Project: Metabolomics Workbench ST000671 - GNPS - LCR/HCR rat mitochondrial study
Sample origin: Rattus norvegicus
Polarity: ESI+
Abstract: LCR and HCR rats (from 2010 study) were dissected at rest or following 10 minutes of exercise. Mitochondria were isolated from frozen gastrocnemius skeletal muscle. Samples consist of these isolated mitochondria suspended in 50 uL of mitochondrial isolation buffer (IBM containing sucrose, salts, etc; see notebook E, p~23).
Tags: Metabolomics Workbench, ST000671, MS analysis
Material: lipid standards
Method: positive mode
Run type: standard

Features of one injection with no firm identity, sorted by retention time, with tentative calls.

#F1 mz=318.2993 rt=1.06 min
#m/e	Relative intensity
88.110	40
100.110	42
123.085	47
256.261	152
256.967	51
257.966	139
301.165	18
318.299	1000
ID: Ion formula probably C18H40NO3+.

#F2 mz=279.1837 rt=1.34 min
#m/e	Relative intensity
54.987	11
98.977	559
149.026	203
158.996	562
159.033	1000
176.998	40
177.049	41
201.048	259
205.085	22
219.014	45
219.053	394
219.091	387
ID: Reads as calcium adduct ion (CaC12H31O4+). Confidence 0.51.

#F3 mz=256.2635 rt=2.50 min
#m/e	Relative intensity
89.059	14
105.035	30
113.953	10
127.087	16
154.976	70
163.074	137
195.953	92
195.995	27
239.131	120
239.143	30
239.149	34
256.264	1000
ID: Ion formula probably C16H34NO+. The call may need more than this one scan.

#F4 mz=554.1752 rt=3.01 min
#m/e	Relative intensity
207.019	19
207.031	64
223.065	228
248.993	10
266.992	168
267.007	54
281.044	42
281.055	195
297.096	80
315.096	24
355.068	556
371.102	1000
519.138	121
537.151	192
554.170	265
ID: Reads as siloxane background ion. Confidence 0.95.

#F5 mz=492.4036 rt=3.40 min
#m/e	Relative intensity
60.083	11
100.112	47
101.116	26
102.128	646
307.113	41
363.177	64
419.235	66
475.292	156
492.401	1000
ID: Low-mass fragments fit 102.128 C6H16N+, 100.112 C6H14N+. Formula candidates: C30H54NO4+ (score 0.39, explains 43%).

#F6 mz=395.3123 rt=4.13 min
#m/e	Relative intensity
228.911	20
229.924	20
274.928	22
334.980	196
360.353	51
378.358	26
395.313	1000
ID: Ion formula probably C22H44NaO4+. This ion alone may not settle the call.

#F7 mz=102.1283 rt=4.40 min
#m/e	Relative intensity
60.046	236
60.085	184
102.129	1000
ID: Ion formula probably C6H16N+. A better scan would help confirm this.

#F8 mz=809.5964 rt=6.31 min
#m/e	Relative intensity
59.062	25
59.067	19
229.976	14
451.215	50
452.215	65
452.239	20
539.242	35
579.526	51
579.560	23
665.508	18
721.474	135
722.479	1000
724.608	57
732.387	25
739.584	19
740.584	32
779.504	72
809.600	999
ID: Ion formula probably C42H86N2O10P+. This ion alone may not settle the call.

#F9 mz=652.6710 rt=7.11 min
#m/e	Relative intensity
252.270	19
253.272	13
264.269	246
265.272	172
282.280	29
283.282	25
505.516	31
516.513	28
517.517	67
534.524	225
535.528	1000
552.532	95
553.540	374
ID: Reads as inorganic or metal-containing ion. Confidence 0.80.

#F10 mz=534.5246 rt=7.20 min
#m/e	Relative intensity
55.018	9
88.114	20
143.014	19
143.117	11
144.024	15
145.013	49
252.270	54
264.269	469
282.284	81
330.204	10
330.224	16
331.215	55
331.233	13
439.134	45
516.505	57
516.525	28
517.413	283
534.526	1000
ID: Ion formula probably C35H68NO2+. This ion alone may not settle the call.

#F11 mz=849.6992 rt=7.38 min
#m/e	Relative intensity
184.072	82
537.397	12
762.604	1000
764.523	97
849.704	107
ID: Ion formula probably C47H98N2O8P+. A better scan would help confirm this. Confidence 0.86.
Peak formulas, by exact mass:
762.604: C42H85NO8P+ loss of C5H13N
849.704: precursor

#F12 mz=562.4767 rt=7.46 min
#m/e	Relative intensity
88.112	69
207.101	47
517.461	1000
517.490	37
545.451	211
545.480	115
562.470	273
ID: Precursor loses NH3 to 545.451. Low-mass fragments fit 88.112 C5H14N+. Formula candidates: C33H65NNaO4+ (score 0.12, explains 92%).

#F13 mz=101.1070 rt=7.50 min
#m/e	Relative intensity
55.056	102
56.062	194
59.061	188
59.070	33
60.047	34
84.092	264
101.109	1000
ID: Precursor loses C3H6 to 59.061. Low-mass fragments fit 59.061 C2H7N2+.

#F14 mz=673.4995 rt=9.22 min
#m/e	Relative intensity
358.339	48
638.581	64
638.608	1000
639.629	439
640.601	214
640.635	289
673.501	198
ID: Reads as inorganic or metal-containing ion. Confidence 0.80.

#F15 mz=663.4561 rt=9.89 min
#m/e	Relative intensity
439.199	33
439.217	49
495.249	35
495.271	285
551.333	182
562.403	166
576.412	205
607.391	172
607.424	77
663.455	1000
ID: The ion is C42H64O4P+. Class: Organic phosphoric acids and derivatives. Confidence 1.00.
Peak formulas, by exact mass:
551.333: C34H48O4P+
607.391: C38H56O4P+ loss of C4H8
607.424: C39H60O3P+ loss of C3H4O
663.455: precursor

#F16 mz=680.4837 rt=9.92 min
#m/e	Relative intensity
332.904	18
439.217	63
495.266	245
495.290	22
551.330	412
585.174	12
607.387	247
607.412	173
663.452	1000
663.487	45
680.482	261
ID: [M+NH4]+ of C42H63O4P, probably Tris(2,4-di-tert-butylphenyl)phosphate, CC(C)(C)c1ccc(OP(=O)(Oc2ccc(C(C)(C)C)cc2C(C)(C)C)Oc2ccc(C(C)(C)C)cc2C(C)(C)C)c(C(C)(C)C)c1. Class: Organic phosphoric acids and derivatives. Confidence 0.72.
Ranked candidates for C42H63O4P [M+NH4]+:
Tris(2,4-di-tert-butylphenyl)phosphate, CC(C)(C)c1ccc(OP(=O)(Oc2ccc(C(C)(C)C)cc2C(C)(C)C)Oc2ccc(C(C)(C)C)cc2C(C)(C)C)c(C(C)(C)C)c1 72%
tris(3,5-ditert-butylphenyl) phosphate, CC(C)(C)c1cc(OP(=O)(Oc2cc(C(C)(C)C)cc(C(C)(C)C)c2)Oc2cc(C(C)(C)C)cc(C(C)(C)C)c2)cc(C(C)(C)C)c1 4%
none of these 24%
Peak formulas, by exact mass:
495.266: C30H40O4P+
551.330: C34H48O4P+
607.387: C38H56O4P+ loss of C4H11N
607.412: C38H58NO3P+•
663.452: C42H64O4P+ loss of NH3
680.482: precursor

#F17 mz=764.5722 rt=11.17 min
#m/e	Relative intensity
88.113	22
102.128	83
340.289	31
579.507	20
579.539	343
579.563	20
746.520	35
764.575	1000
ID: Low-mass fragments fit 102.128 C6H16N+, 88.113 C5H14N+.

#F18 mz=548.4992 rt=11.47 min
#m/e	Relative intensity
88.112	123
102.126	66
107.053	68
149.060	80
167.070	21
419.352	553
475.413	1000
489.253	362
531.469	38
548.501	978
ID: [M+NH4]+ of C35H62O3; probably Irganox 1076, CCCCCCCCCCCCCCCCCCOC(=O)CCc1cc(C(C)(C)C)c(O)c(C(C)(C)C)c1 or a near isomer. Class: Fatty Acyls. Confidence 0.83.
Ranked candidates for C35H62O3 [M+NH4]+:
Irganox 1076, CCCCCCCCCCCCCCCCCCOC(=O)CCc1cc(C(C)(C)C)c(O)c(C(C)(C)C)c1 37%
octadecyl 3-(2,3-ditert-butyl-4-hydroxyphenyl)propanoate, CCCCCCCCCCCCCCCCCCOC(=O)CCc1ccc(O)c(C(C)(C)C)c1C(C)(C)C 3%
none of these 60%
Peak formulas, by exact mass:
149.060: C9H9O2+
419.352: C27H47O3+
475.413: C31H55O3+ loss of C4H11N
548.501: precursor

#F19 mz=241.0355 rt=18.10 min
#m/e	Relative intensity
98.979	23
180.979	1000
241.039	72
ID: Reads as inorganic or metal-containing ion. Confidence 0.80.

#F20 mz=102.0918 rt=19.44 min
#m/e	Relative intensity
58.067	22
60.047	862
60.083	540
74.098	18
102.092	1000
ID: Ion formula probably C5H12NO+.
